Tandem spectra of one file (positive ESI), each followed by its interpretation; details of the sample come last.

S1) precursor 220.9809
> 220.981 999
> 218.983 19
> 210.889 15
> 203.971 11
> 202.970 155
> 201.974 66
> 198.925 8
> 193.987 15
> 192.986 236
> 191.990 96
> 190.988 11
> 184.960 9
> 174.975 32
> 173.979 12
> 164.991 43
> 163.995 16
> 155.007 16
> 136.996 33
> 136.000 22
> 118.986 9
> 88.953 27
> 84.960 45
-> Best ion formula, uncertain: C7H4N2NaO3S+. The selected precursor is its M+2 isotope peak. Elutes at 0.3 min.

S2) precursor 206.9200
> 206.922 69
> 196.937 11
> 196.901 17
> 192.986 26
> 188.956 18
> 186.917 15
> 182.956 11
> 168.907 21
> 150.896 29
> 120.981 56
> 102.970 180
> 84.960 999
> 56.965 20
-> Reads as inorganic or metal-containing ion. Elutes at 0.3 min.

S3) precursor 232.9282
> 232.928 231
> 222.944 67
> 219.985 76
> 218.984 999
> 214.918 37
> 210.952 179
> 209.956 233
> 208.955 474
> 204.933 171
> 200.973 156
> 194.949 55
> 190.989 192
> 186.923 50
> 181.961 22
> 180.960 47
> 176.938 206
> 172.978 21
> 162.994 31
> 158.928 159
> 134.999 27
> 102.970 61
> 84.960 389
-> Reads as inorganic or metal-containing ion. Elutes at 0.3 min.

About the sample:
Source given for the study: C57BL/6N
Instrument: Q Exactive
Study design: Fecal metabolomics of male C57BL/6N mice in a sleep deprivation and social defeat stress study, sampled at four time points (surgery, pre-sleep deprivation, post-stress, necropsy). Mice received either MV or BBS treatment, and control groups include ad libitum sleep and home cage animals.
Latitude and longitude as deposited: 42.06 N, 87.67 W
Extract: methanol-water (1:1)
Time: post stress
Method: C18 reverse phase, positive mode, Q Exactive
Material: drinking water
Title: ONR Primary - Stool
